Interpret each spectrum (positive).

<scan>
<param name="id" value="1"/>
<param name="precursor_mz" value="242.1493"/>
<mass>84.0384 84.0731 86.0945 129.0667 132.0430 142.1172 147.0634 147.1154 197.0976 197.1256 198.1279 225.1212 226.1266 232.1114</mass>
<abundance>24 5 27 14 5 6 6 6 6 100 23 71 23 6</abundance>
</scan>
Ion formula C11H20N3O3+; adduct and structure open. This scan alone may not settle the call. Much of the strong signal is not assigned to this ion. Elutes at 1.1 min.

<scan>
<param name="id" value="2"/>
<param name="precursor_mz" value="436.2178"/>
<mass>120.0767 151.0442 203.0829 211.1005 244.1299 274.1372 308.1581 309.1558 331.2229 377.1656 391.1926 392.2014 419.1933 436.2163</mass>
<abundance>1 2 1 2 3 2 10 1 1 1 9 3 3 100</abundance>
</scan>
Ion formula probably C18H31N5NaO6+. This scan alone may not settle the call. Elutes at 1.1 min.
Assigned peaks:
  120.0767 C3H10N3O2+
  331.2229 C16H31N2O5+
  377.1656 C17H26N2NaO6+ (loss of CH5N3)
  391.1926 C17H28N4NaO5+ (loss of CH3NO)
  392.2014 C17H29N4NaO5+•
  436.2163 precursor

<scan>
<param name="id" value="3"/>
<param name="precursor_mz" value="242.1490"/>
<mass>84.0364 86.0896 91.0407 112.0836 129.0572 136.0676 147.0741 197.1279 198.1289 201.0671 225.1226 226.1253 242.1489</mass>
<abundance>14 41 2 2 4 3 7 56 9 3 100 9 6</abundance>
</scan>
Likely formula C11H19N3O3 ([M+H]+, ion C11H20N3O3+). Elutes at 1.1 min.
Assigned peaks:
  197.1279 C10H17N2O2+ (loss of CH3NO)
  225.1226 C11H17N2O3+ (loss of NH3)
  242.1489 precursor

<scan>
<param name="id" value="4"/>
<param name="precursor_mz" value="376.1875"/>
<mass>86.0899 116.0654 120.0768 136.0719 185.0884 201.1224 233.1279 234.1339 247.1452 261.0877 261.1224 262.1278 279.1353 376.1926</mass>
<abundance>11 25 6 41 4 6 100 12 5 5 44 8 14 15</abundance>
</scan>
Likely Pro-Tyr-Pro, O=C(NC(Cc1ccc(O)cc1)C(=O)N1CCCC1C(=O)O)C1CCCN1 or a close isomer (C19H25N3O5, [M+H]+). Elutes at 1.1 min.
Chance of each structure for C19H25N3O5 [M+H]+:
  Pro-Tyr-Pro, O=C(NC(Cc1ccc(O)cc1)C(=O)N1CCCC1C(=O)O)C1CCCN1 72%
  none of these 28%
Assigned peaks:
  120.0768 C3H10N3O2+
  136.0719 C3H10N3O3+
  201.1224 C9H17N2O3+
  233.1279 C13H17N2O2+
  247.1452 C14H19N2O2+
  261.0877 C13H13N2O4+
  261.1224 C14H17N2O3+
  279.1353 C17H17N3O+•

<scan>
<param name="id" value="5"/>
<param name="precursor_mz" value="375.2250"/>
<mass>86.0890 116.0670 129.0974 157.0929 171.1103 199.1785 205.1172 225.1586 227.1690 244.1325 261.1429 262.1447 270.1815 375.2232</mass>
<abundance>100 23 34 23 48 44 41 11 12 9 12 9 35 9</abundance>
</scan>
Ion formula probably C16H31N4O6+. This scan alone may not settle the call. Elutes at 1.1 min.

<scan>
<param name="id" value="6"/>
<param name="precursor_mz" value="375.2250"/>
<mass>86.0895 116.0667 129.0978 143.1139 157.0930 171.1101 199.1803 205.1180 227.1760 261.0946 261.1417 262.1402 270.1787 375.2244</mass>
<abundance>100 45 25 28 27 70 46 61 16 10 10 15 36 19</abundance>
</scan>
Ion formula probably C16H31N4O6+. This scan alone may not settle the call. Elutes at 1.1 min.

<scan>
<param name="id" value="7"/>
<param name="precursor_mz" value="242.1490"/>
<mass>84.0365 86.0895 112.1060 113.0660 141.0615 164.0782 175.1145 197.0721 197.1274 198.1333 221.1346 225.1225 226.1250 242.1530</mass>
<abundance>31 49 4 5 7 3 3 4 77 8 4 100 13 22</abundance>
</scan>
Likely formula C11H19N3O3 ([M+H]+, ion C11H20N3O3+). Elutes at 1.1 min.
Assigned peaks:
  197.1274 C10H17N2O2+ (loss of CH3NO)
  225.1225 C11H17N2O3+ (loss of NH3)

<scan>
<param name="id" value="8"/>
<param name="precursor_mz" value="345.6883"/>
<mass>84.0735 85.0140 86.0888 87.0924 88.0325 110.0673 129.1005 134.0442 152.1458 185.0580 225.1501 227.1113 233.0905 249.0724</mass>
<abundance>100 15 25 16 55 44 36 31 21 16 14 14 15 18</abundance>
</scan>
Small ions: 87.0924 C4H11N2+. Elutes at 1.0 min.

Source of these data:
Organism listed for the study: Homo sapiens
Instrument: maXis
Study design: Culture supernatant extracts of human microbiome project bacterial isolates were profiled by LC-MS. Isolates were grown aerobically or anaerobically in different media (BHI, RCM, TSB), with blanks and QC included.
Medium: tryptic soy broth
Extract: SPE, 100% methanol elution
Strain: Staphylococcus epidermidis NIHLM070
Setting: aerobic
Material: culture supernatant
Method: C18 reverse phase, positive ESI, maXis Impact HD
Dataset: HMP cultures full set
MassIVE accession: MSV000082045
